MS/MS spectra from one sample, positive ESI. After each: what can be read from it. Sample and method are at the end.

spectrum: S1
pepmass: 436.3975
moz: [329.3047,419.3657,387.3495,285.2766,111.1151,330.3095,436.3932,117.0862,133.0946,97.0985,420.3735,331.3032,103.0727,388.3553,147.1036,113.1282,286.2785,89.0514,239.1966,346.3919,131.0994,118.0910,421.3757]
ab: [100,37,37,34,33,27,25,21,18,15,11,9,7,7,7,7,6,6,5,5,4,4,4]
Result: C24H54NO5+; most likely C24H50O5 as [M+NH4]+. No structure assigned. Much of the strong signal is not assigned to this ion. It comes off at 33.7 min.

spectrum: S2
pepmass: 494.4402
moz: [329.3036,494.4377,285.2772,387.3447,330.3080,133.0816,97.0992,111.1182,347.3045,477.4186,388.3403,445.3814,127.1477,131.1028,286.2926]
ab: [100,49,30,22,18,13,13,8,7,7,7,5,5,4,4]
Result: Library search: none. No confident formula. Fragments with one fitting formula: 111.1182 C8H15+, 97.0992 C7H13+. It comes off at 34.7 min.

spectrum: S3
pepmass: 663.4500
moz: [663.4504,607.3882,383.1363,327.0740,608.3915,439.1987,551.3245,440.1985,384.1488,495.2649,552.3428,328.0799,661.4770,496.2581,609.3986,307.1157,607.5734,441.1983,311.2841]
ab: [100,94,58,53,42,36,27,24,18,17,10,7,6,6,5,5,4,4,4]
label: ["C42H64O4P+ precursor","C38H56O4P+","C22H24O4P+","C18H16O4P+",null,"C26H32O4P+","C34H48O4P+",null,null,"C30H40O4P+",null,null,null,null,"C38H58O4P+",null,null,null,null]
Result: Likely Tris(2,4-di-tert-butylphenyl)phosphate, CC(C)(C)c1ccc(OP(=O)(Oc2ccc(C(C)(C)C)cc2C(C)(C)C)Oc2ccc(C(C)(C)C)cc2C(C)(C)C)c(C(C)(C)C)c1 (C42H63O4P, [M+H]+). A better scan would help confirm this. It comes off at 33.9 min.
Structure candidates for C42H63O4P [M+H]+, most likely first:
- Tris(2,4-di-tert-butylphenyl)phosphate, CC(C)(C)c1ccc(OP(=O)(Oc2ccc(C(C)(C)C)cc2C(C)(C)C)Oc2ccc(C(C)(C)C)cc2C(C)(C)C)c(C(C)(C)C)c1 (0.73)
- other (0.27)

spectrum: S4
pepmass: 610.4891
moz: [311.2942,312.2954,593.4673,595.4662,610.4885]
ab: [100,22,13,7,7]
label: ["C20H39O2+",null,null,null,"C32H68NO9+ precursor"]
Result: Tentatively CCCCCCCCCCCCCCCCCC(=O)OCCOCCOCCOCCOCCOCCOCCO or a related isomer (C32H64O9, [M+NH4]+). Likely class: Fatty Acyls. It comes off at 33.5 min.
Structure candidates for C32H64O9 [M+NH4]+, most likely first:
- CCCCCCCCCCCCCCCCCC(=O)OCCOCCOCCOCCOCCOCCOCCO (0.55)
- other (0.45)

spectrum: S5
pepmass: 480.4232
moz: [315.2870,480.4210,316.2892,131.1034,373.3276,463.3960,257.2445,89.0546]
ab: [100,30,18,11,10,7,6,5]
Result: Best ion formula, uncertain: C26H58NO6+. Much of the strong signal is not assigned to this ion. It comes off at 33.4 min.

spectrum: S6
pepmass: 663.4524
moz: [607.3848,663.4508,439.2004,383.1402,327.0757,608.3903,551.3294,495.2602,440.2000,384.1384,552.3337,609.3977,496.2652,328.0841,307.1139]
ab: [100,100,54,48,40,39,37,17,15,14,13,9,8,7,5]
label: ["C38H56O4P+","C42H64O4P+ precursor","C26H32O4P+","C22H24O4P+",null,null,"C34H48O4P+","C30H40O4P+",null,null,null,"C38H58O4P+",null,null,"C23H15O+"]
Result: Best ion formula, uncertain: C42H64O4P+. It comes off at 34.0 min.

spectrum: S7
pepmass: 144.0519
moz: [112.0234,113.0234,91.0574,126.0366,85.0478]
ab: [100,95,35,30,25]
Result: Best ion formula, uncertain: C3H6N5O2+. It comes off at 40.4 min.

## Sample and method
Organism: Bacillus velezensis
MS platform: micrOTOF-Q II
Study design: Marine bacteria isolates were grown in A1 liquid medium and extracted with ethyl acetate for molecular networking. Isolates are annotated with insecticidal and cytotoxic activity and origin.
Preparation in this study: Cultures in A1 liquid medium extracted with ethyl acetate; reverse phase C18 LC-MS on micrOTOF-Q II, electrospray positive mode.
Run details: method: C18 reverse phase, ESI positive, micrOTOF-Q II; extract: ethyl acetate; insecticidal activity class: C; material: bacterial culture extract; medium: A1 liquid medium
Data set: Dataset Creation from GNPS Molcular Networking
Keywords: Marine, Bacteria
MassIVE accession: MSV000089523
